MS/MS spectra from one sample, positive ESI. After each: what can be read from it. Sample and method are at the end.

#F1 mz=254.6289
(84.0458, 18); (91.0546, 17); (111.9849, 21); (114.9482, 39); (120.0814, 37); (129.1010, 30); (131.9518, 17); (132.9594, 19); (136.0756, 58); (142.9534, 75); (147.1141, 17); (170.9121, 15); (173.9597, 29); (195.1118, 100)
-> Not annotated. Retention 0.7 min.

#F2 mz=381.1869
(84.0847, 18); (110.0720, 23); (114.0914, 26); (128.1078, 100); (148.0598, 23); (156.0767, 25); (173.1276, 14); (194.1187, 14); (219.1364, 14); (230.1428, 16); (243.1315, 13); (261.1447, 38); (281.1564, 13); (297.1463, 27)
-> C15H29N2O9+; most likely C15H28N2O9 as [M+H]+. No structure assigned. This scan alone may not settle the call. (p = 0.82). Retention 0.9 min.
Assigned peaks: 297.1463 C14H21N2O5+ loss of CH8O4 | 261.1447 C11H21N2O5+ loss of C4H8O4 | 230.1428 C14H18N2O+• | 194.1187 C11H16NO2+ loss of C4H13NO7 | 173.1276 C8H17N2O2+ | 148.0598 C5H10NO4+ | 128.1078 C7H14NO+ | 114.0914 C6H12NO+

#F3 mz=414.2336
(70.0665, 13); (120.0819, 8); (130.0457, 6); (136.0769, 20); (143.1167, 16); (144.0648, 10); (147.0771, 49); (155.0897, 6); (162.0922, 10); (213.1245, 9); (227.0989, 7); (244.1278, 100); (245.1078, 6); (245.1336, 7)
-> Best ion formula, uncertain: C18H32N5O6+. (p = 0.59). Retention 1.6 min.
Assigned peaks: 244.1278 C10H18N3O4+ loss of C8H14N2O2 | 227.0989 C5H15N4O6+ loss of C13H17N | 213.1245 C10H17N2O3+ | 162.0922 C10H12NO+ | 147.0771 C5H11N2O3+ | 144.0648 C6H10NO3+

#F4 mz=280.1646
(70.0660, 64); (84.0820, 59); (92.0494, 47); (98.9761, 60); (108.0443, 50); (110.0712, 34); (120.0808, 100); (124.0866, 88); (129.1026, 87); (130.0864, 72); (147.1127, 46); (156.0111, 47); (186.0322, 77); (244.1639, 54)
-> Best ion formula, uncertain: C14H22N3O3+. (p = 0.59). Retention 2.1 min.
Assigned peaks: 147.1127 C6H15N2O2+ loss of C8H7NO | 130.0864 C6H12NO2+ loss of C8H10N2O | 129.1026 C6H13N2O+ loss of C8H9NO2 | 124.0866 C6H10N3+ loss of C8H12O3 | 120.0808 C8H10N+ loss of C6H12N2O3 | 110.0712 C5H8N3+ loss of C9H14O3 | 108.0443 C6H6NO+ loss of C8H16N2O2 | 92.0494 C6H6N+ loss of C8H16N2O3 | 70.0660 C4H8N+
Possible structures for C14H18N2O3 [M+NH4]+ (probability): 10% Prolylyphenylalanine, O=C(O)C(Cc1ccccc1)NC(=O)C1CCCN1 | 90% not listed

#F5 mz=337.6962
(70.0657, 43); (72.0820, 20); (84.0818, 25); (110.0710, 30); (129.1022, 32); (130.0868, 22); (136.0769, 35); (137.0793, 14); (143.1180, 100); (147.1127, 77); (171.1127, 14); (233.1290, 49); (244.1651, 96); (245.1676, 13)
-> Low-mass fragments fit 130.0868 C6H12NO2+, 110.0710 C5H8N3+, 84.0818 C5H10N+, 70.0657 C4H8N+. Retention 2.1 min.

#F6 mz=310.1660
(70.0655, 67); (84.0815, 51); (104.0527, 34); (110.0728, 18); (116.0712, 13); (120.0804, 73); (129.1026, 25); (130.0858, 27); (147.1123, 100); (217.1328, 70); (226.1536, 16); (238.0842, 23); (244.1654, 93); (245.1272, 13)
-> Low-mass fragments fit 129.1026 C6H13N2O+, 120.0804 C8H10N+, 116.0712 C5H10NO2+, 84.0815 C5H10N+, 70.0655 C4H8N+. Retention 2.5 min.

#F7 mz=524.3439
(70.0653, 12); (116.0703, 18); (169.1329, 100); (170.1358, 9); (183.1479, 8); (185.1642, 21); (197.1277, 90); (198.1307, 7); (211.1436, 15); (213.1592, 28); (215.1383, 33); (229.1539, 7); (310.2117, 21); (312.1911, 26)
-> Tentatively CC(C)CC(NC(=O)C(N)C(C)C)C(=O)N1CCCC1C(=O)NC(C(=O)N1CCCC1C(=O)O)C(C)C or a related isomer (C26H45N5O6, [M+H]+). (p = 0.59). Retention 2.9 min.
Assigned peaks: 312.1911 C15H26N3O4+ | 310.2117 C16H28N3O3+ | 229.1539 C11H21N2O3+ | 215.1383 C10H19N2O3+ | 213.1592 C11H21N2O2+ | 211.1436 C11H19N2O2+ | 197.1277 C10H17N2O2+ | 185.1642 C10H21N2O+ | 169.1329 C9H17N2O+ | 116.0703 C5H10NO2+ | 70.0653 C4H8N+
Possible structures for C26H45N5O6 [M+H]+ (probability): 59% CC(C)CC(NC(=O)C(N)C(C)C)C(=O)N1CCCC1C(=O)NC(C(=O)N1CCCC1C(=O)O)C(C)C | 3% CCC(C)C(NC(=O)C(N)C(C)C)C(=O)N1CCCC1C(=O)NC(C(=O)N1CCCC1C(=O)O)C(C)C (in silico) | 38% not listed

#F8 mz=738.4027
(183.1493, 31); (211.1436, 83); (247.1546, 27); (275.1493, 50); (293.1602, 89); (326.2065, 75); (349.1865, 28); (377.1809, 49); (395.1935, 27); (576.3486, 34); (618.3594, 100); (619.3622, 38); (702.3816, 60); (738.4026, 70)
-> C34H56N7O11+; most likely C34H55N7O11 as [M+H]+. No structure assigned. (p = 0.78). Retention 3.0 min.
Assigned peaks: 738.4026 precursor | 702.3816 C34H52N7O9+ loss of 2 H2O | 326.2065 C16H28N3O4+ | 211.1436 C11H19N2O2+ | 183.1493 C10H19N2O+

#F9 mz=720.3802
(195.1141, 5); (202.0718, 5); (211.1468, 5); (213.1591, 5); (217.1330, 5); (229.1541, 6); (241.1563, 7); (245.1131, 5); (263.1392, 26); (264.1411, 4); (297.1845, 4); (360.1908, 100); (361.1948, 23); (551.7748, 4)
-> Best ion formula, uncertain: C35H54N5O11+. (p = 0.53). Retention 3.7 min.
Assigned peaks: 360.1908 C19H26N3O4+ | 297.1845 C20H25O2+ | 263.1392 C14H19N2O3+ | 245.1131 C10H17N2O5+ | 229.1541 C11H21N2O3+ | 217.1330 C13H17N2O+ | 213.1591 C11H21N2O2+ | 211.1468 C16H19+

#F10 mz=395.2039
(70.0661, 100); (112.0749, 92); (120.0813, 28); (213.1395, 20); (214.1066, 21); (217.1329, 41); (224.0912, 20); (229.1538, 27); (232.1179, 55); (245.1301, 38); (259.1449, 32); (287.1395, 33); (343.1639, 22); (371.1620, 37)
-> Low-mass fragments fit 120.0813 C8H10N+, 70.0661 C4H8N+. Retention 3.7 min.

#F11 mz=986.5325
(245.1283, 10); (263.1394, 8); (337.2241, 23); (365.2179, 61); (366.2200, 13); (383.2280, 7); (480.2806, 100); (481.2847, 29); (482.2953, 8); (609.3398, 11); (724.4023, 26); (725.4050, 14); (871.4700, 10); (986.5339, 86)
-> Tentatively CCC(C)C(NC(=O)C1CCCN1C(=O)CNC(=O)C1CCCN1C(=O)C(Cc1ccccc1)NC(=O)C1CCCN1C(=O)C(Cc1ccc(O)cc1)NC(=O)C(N)C(C)C)C(=O)N1CCCC1C(=O)O or a related isomer (C51H71N9O11, [M+H]+). Class: Carboxylic acids and derivatives. (p = 0.53). Retention 3.7 min.
Assigned peaks: 986.5339 precursor | 263.1394 C14H19N2O3+ | 245.1283 C14H17N2O2+
Possible structures for C51H71N9O11 [M+H]+ (probability): 53% CCC(C)C(NC(=O)C1CCCN1C(=O)CNC(=O)C1CCCN1C(=O)C(Cc1ccccc1)NC(=O)C1CCCN1C(=O)C(Cc1ccc(O)cc1)NC(=O)C(N)C(C)C)C(=O)N1CCCC1C(=O)O | 3% CC(C)CC(NC(=O)C1CCCN1C(=O)CNC(=O)C1CCCN1C(=O)C(Cc1ccccc1)NC(=O)C1CCCN1C(=O)C(Cc1ccc(O)cc1)NC(=O)C(N)C(C)C)C(=O)N1CCCC1C(=O)O (in silico) | 44% not listed

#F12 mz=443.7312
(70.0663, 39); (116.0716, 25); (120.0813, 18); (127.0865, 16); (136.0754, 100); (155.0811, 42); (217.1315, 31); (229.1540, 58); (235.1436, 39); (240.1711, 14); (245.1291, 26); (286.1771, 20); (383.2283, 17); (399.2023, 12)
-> Low-mass fragments fit 120.0813 C8H10N+, 116.0716 C5H10NO2+. Retention 3.8 min.

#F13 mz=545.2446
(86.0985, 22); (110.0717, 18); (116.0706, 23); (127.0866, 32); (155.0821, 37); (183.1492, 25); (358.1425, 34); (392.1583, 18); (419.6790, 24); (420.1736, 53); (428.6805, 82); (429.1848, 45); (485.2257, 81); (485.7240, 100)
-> Losses from the precursor: C2H4O2 to 485.2257. Low-mass fragments fit 116.0706 C5H10NO2+. Retention 4.0 min.

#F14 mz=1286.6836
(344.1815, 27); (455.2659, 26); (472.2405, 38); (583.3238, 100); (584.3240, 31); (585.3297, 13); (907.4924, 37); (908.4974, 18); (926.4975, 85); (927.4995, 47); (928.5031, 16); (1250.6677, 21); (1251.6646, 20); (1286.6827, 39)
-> Losses from the precursor: 2 H2O to 1250.6677. Retention 4.3 min.

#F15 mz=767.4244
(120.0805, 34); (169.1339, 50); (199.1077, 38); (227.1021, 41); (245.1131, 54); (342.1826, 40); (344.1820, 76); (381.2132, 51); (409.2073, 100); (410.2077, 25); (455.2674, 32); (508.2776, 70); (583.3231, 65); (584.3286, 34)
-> Low-mass fragments fit 169.1339 C9H17N2O+, 120.0805 C8H10N+. Retention 4.3 min.

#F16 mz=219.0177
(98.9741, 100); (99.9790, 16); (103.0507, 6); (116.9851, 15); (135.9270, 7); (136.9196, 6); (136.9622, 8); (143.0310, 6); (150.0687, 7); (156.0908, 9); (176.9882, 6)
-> Likely inorganic or metal-containing ion. (p = 0.80). Retention 4.7 min.

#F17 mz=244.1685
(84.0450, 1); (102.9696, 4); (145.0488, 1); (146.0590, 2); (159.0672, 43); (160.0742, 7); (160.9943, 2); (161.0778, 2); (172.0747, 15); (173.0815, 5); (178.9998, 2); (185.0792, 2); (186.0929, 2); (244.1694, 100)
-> C16H22NO+; most likely C16H21NO as [M+H]+. No structure assigned. This scan alone may not settle the call. (p = 0.80). Retention 5.2 min.
Assigned peaks: 244.1694 precursor | 172.0747 C11H10NO+ loss of C5H12 | 159.0672 C10H9NO+•
Possible structures for C16H21NO [M+H]+ (probability): 18% HHQ, CCCCCCCc1cc(=O)c2ccccc2[nH]1 | 16% 2-(5-methylhexyl)-1H-quinolin-4-one, CC(C)CCCCc1cc(=O)c2ccccc2[nH]1 | 66% not listed

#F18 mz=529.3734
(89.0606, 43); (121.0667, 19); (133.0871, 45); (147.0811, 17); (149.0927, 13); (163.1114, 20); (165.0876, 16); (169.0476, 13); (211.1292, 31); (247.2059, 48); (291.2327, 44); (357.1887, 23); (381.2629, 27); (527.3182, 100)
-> C29H53O8+; most likely C29H52O8 as [M+H]+. No structure assigned. Retention 7.2 min.

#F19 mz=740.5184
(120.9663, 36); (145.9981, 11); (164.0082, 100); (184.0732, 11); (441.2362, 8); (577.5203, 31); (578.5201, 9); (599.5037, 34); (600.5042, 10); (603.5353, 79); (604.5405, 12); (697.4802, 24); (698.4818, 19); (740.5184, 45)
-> The ion is C41H75NO8P+. Class: Glycerophospholipids. This scan alone may not settle the call. (p = 0.95). Retention 8.8 min.
Assigned peaks: 740.5184 precursor | 697.4802 C39H70O8P+ loss of C2H5N | 603.5353 C39H71O4+ loss of C2H4NO4P | 599.5037 C39H67O4+ loss of C2H8NO4P | 577.5203 C37H69O4+ loss of C4H6NO4P | 184.0732 C5H15NO4P+

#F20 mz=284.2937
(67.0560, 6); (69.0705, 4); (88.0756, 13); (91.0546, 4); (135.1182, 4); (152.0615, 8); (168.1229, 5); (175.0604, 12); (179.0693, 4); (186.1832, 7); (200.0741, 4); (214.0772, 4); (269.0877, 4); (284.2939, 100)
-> C18H38NO+; most likely C18H37NO as [M+H]+. No structure assigned. Retention 9.1 min.

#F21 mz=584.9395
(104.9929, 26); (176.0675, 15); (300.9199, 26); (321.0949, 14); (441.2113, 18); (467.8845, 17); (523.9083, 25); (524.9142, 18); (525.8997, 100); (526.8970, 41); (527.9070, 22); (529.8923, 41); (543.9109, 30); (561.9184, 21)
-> Likely inorganic or metal-containing ion. This scan alone may not settle the call. (p = 0.58). Retention 12.6 min.

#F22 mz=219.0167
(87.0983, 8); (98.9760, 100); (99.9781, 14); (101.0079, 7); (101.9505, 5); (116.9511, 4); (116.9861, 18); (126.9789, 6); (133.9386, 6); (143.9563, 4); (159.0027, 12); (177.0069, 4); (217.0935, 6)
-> Likely inorganic or metal-containing ion. (p = 0.80). Retention 15.6 min.

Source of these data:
Instrument: impact
Setting: static 24-well plate, 37 C
Medium: LB
Run type: medium control
Time: 72 h
Dataset: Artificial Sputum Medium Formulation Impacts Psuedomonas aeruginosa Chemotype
